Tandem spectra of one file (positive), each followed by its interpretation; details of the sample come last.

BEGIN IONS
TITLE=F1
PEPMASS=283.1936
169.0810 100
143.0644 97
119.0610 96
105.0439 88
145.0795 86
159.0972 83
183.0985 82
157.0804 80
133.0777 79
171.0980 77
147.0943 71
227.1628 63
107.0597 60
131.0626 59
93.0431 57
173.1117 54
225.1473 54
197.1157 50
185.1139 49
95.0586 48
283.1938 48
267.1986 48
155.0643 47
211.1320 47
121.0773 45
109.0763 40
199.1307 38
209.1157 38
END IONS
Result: Fragments with one fitting formula: 109.0763 C6H9N2+. Formula: undetermined. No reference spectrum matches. Observed at 5.4 min.

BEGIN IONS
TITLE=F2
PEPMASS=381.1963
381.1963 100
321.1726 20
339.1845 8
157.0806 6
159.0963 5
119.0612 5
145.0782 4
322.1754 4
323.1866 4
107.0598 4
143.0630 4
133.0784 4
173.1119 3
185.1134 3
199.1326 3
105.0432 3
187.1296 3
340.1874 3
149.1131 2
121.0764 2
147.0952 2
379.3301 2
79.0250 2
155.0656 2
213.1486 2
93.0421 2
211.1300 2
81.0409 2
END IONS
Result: Neutral losses: C2H2O to 339.1845. Formula: undetermined. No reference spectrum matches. Observed at 5.5 min.

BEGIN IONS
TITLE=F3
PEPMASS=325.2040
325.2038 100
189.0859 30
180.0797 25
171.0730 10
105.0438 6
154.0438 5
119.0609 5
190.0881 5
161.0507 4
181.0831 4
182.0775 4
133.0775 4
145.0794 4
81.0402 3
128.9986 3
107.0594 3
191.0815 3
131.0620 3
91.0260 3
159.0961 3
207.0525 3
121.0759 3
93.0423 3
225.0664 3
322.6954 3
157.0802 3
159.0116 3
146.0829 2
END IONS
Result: Fragments with one fitting formula: 119.0609 C7H7N2+. Formula: undetermined. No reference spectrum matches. Observed at 5.6 min.

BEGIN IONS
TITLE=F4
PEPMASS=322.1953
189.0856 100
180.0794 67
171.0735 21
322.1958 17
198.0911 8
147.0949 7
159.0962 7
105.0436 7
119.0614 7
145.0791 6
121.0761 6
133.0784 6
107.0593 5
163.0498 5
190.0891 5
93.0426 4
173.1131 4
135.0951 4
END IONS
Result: Formula: undetermined. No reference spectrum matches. Observed at 5.7 min.

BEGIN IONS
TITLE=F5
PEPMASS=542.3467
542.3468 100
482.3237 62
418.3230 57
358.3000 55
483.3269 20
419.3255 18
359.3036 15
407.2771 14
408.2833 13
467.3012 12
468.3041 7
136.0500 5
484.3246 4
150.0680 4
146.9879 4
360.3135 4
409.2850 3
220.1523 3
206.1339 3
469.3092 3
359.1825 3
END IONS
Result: Neutral losses: C2H4O2 to 482.3237. Fragments with one fitting formula: 136.0500 C6H6N3O+. Formula: undetermined. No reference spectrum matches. Observed at 5.7 min.

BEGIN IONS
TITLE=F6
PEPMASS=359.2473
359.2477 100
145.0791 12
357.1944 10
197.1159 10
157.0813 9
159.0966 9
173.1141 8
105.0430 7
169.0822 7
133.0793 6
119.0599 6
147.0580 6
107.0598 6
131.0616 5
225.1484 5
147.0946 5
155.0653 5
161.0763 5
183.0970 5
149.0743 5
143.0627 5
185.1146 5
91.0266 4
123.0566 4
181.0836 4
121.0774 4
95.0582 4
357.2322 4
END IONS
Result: Fragments with one fitting formula: 119.0599 C7H7N2+, 107.0598 C6H7N2+. Formula: undetermined. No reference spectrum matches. Observed at 5.7 min.

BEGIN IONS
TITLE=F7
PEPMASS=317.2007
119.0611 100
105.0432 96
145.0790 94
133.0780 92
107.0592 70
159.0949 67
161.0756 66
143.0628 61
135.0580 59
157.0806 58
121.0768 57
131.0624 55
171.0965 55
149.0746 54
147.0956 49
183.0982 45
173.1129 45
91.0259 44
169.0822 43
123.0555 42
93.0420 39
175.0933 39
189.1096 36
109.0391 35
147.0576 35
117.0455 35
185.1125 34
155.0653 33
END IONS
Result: Fragments with one fitting formula: 109.0391 C5H5N2O+. Formula: undetermined. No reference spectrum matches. Observed at 5.8 min.

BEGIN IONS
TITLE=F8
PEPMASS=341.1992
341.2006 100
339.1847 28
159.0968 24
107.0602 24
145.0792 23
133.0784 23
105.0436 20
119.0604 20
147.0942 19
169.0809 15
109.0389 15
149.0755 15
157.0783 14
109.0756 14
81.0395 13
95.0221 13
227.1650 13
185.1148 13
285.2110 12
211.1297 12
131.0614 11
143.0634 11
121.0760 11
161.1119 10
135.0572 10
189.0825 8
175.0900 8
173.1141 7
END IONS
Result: Fragments with one fitting formula: 119.0604 C7H7N2+, 109.0756 C6H9N2+, 107.0602 C6H7N2+. Formula: undetermined. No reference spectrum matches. Observed at 5.8 min.

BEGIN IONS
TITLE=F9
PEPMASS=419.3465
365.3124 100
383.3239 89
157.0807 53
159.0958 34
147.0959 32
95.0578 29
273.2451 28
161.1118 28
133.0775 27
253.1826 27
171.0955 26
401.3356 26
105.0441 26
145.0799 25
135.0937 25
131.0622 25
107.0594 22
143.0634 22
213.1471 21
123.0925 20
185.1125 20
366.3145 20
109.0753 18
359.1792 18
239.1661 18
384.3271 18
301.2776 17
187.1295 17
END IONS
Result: Neutral losses: H2O to 401.3356, 2 H2O to 383.3239. Formula: undetermined. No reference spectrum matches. Observed at 5.9 min.

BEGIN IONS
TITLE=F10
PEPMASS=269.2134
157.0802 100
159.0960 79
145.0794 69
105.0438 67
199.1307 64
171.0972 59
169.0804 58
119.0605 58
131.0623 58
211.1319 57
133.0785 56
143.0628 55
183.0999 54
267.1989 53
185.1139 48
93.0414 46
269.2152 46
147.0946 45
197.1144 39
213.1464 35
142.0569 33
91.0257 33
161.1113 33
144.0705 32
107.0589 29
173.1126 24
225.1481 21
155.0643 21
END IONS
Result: Formula: undetermined. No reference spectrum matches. Observed at 5.9 min.

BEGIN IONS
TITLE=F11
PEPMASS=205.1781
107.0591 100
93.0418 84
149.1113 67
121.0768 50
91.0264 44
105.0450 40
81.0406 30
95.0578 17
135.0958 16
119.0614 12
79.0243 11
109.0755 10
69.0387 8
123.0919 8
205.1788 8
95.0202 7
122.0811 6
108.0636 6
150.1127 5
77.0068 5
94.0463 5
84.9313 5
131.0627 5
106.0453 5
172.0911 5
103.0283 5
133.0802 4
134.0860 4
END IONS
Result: Formula: undetermined. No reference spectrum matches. Observed at 5.9 min.

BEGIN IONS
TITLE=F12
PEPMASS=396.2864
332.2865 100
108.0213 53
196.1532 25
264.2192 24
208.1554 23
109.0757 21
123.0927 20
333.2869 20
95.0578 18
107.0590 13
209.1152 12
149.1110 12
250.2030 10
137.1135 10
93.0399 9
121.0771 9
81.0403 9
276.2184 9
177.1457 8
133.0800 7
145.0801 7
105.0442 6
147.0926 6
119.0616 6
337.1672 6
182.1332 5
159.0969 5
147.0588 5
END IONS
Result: Fragments with one fitting formula: 109.0757 C6H9N2+, 105.0442 C6H5N2+. Formula: undetermined. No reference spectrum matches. Observed at 6.1 min.

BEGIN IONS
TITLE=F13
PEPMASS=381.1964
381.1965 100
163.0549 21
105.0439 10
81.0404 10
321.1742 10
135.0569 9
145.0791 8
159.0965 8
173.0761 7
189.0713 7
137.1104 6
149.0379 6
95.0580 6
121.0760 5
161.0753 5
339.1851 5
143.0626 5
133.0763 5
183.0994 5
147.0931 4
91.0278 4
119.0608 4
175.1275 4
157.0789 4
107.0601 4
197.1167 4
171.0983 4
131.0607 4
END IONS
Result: Neutral losses: C2H2O to 339.1851, C2H4O2 to 321.1742. Fragments with one fitting formula: 119.0608 C7H7N2+, 107.0601 C6H7N2+. Formula: undetermined. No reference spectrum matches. Observed at 6.1 min.

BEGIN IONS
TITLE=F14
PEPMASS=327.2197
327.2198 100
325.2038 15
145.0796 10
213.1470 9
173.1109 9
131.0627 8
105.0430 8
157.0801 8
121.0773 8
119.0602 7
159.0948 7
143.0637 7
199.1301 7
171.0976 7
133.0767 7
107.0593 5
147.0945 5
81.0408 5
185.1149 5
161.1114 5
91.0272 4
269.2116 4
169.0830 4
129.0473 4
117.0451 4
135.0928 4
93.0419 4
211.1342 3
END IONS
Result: Fragments with one fitting formula: 119.0602 C7H7N2+, 117.0451 C7H5N2+. Formula: undetermined. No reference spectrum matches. Observed at 6.1 min.

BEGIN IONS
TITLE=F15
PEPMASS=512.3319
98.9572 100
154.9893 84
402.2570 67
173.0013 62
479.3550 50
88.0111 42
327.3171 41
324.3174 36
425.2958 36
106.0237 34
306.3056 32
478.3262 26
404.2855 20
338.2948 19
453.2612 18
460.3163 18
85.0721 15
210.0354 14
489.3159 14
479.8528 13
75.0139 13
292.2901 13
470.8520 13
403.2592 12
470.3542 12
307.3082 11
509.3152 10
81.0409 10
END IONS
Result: Formula: undetermined. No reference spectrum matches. Observed at 6.1 min.

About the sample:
Species: Sarcophyton glaucum
Instrument: maXis
Run details: extract: dichloromethane-methanol (1:1); material: soft coral, dried; setting: marine, 5-30 m depth; method: C18 reverse phase, ESI positive, maXis
Data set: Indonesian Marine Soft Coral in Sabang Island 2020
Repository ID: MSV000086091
